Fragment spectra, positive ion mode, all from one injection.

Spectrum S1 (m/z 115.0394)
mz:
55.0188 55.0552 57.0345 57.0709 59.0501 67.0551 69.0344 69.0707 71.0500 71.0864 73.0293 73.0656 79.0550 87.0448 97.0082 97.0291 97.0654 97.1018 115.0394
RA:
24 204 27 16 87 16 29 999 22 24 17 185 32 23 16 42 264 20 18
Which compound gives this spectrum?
Best ion formula, uncertain: C5H7O3+. The call may need more than this one scan. Much of the strong signal is not assigned to this ion. RT = 0.5 min

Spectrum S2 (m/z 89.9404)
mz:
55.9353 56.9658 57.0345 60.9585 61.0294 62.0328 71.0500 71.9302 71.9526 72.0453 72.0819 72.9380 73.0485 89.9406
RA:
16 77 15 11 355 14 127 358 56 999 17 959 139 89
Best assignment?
Losses from the precursor: H2O to 71.9302. RT = 0.5 min

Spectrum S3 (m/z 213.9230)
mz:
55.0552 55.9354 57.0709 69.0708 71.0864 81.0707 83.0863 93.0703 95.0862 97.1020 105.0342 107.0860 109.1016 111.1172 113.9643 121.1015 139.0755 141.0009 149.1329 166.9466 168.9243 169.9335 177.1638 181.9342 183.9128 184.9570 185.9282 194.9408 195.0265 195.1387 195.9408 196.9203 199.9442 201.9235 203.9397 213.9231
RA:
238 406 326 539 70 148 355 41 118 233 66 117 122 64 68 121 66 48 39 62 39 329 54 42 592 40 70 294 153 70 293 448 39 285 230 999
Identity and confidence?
Losses from the precursor: CO to 185.9282, CH2O to 183.9128, CO2 to 169.9335. RT = 0.5 min

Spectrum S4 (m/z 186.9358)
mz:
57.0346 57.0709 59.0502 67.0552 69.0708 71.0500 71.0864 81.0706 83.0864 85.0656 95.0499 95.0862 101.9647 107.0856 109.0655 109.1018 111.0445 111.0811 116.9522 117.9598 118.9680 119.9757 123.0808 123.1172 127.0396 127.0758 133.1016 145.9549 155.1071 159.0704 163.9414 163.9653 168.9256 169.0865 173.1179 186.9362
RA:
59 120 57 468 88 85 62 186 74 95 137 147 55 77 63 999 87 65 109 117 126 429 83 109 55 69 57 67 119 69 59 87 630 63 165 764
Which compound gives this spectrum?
Losses from the precursor: H2O to 168.9256. RT = 0.5 min

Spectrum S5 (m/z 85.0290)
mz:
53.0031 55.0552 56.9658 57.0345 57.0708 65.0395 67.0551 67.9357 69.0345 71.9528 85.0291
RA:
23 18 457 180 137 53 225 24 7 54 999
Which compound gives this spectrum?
C4H5O2+; most likely C4H4O2 as [M+H]+. No structure assigned. RT = 0.6 min

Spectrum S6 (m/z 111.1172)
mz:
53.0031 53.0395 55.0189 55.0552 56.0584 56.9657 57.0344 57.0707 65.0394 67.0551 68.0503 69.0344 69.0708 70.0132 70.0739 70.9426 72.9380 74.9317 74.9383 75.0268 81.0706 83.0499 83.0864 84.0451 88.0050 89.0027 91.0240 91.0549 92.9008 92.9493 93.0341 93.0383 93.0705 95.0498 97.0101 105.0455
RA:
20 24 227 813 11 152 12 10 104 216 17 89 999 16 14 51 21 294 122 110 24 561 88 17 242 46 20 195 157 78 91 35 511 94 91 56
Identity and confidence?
The ion is C8H15+. RT = 0.6 min

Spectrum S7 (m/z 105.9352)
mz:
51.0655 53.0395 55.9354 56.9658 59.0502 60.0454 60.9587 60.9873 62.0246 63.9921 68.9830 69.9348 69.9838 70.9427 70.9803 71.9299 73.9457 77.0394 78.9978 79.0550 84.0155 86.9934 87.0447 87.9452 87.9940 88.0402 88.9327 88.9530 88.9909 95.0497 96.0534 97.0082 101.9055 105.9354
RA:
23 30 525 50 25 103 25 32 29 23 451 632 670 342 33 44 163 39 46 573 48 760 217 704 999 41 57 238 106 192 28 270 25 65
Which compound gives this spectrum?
No confident match or formula. RT = 0.6 min

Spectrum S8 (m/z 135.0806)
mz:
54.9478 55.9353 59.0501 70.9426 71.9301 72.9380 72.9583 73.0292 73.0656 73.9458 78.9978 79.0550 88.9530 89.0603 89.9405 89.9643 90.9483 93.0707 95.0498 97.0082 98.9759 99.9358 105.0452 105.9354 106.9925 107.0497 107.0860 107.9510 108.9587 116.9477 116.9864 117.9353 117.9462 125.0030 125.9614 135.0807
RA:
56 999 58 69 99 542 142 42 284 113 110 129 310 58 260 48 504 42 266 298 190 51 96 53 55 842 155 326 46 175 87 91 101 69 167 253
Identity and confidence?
The ion is C9H11O+. A better scan would help confirm this. Much of the strong signal is not assigned to this ion. RT = 0.6 min

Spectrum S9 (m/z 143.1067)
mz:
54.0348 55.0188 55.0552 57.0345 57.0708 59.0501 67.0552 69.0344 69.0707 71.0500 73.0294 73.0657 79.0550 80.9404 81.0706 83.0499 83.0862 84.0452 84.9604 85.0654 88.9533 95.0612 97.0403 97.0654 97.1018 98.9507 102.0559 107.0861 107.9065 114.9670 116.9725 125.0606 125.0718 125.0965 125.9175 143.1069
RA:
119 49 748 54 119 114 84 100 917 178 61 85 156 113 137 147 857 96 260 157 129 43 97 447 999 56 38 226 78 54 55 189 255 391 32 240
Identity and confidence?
C8H15O2+; most likely C8H14O2 as [M+H]+. No structure assigned. (p = 0.84). RT = 0.6 min.
Peaks: 55.0188 = C3H3O+ loss of C5H12O; 55.0552 = C4H7+ loss of C4H8O2; 57.0345 = C3H5O+ loss of C5H10O; 57.0708 = C4H9+ loss of C4H6O2; 59.0501 = C3H7O+ loss of C5H8O; 67.0552 = C5H7+ loss of C3H8O2; 69.0344 = C4H5O+ loss of C4H10O; 69.0707 = C5H9+ loss of C3H6O2; 71.0500 = C4H7O+ loss of C4H8O; 73.0294 = C3H5O2+ loss of C5H10; 73.0657 = C4H9O+ loss of C4H6O; 79.0550 = C6H7+ loss of C2H8O2; 81.0706 = C6H9+ loss of C2H6O2; 83.0499 = C5H7O+ loss of C3H8O; 83.0862 = C6H11+ loss of C2H4O2; 85.0654 = C5H9O+ loss of C3H6O; 97.0654 = C6H9O+ loss of C2H6O; 97.1018 = C7H13+ loss of CH2O2; 107.0861 = C8H11+ loss of 2 H2O; 125.0965 = C8H13O+ loss of H2O; 143.1069 = precursor

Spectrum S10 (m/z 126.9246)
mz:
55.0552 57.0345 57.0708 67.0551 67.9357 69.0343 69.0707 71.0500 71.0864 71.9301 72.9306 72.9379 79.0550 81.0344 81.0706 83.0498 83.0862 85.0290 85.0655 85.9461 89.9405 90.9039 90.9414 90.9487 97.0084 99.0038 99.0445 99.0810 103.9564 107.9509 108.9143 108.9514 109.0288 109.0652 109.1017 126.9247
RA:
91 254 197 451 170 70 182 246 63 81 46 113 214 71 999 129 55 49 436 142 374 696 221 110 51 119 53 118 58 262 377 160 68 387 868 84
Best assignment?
Losses from the precursor: H2O to 108.9143, HCl to 90.9487, 2 H2O to 90.9039. RT = 0.6 min

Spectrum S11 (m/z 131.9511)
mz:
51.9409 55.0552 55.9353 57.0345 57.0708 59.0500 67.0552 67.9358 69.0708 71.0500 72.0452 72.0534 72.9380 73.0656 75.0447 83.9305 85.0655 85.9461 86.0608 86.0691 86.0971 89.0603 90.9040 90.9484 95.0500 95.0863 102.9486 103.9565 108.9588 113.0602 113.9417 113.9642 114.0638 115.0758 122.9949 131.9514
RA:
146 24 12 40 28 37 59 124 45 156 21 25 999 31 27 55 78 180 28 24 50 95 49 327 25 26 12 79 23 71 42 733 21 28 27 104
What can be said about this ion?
Likely iron adduct ion: FeC3H3NNa+. (p = 0.97). RT = 0.6 min

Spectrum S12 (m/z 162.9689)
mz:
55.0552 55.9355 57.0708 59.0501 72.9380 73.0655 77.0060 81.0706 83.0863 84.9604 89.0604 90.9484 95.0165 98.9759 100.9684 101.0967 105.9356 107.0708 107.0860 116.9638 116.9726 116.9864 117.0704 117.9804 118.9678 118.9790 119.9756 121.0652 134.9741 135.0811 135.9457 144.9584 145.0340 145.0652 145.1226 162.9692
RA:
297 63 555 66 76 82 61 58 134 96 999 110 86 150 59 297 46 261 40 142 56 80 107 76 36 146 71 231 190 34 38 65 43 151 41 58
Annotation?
Losses from the precursor: CO to 134.9741, CO2 to 118.9790, CH2O2 to 116.9638. RT = 0.7 min

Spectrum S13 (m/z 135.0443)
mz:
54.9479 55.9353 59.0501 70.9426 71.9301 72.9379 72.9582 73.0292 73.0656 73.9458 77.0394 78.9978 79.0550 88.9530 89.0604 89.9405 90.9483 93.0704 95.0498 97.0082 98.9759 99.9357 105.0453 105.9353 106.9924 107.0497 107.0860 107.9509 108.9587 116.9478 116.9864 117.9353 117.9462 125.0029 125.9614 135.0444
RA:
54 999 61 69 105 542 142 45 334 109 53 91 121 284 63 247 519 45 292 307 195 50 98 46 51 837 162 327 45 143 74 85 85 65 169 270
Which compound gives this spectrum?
The ion is C8H7O2+. Much of the strong signal is not assigned to this ion. RT = 0.8 min

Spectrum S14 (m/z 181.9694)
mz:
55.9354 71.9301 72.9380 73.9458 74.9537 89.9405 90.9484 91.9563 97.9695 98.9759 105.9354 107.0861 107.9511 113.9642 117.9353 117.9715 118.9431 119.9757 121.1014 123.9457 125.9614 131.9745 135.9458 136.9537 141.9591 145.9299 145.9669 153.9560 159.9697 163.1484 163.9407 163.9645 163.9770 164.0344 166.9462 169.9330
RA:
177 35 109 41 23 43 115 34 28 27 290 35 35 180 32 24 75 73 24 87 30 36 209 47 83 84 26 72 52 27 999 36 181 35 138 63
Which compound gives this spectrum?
Reads as inorganic or metal-containing ion. (p = 0.80). RT = 0.8 min

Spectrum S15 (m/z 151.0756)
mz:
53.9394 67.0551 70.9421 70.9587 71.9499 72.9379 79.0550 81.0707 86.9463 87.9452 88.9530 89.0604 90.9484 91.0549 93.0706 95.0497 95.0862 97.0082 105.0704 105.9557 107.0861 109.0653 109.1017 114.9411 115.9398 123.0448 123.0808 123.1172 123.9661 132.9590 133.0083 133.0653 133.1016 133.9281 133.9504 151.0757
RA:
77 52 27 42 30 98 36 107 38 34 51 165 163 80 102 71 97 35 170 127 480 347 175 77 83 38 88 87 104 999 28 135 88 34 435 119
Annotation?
C9H11O2+; most likely C9H10O2 as [M+H]+. No structure assigned. RT = 0.8 min

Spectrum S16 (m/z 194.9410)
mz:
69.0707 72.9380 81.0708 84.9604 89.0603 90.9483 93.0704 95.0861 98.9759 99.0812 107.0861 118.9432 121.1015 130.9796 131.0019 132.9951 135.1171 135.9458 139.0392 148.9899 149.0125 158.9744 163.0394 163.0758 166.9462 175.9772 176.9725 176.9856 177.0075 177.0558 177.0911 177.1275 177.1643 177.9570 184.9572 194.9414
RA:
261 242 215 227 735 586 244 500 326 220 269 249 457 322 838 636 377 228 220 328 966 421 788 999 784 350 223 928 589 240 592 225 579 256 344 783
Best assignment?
Losses from the precursor: CO to 166.9462. RT = 0.8 min

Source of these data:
Source given for the study: C57BL/6
Instrument: Q-Exactive
Study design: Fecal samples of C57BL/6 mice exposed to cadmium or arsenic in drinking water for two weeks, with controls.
Sample metadata: method: nanoLC Q-Exactive positive DDA
Study: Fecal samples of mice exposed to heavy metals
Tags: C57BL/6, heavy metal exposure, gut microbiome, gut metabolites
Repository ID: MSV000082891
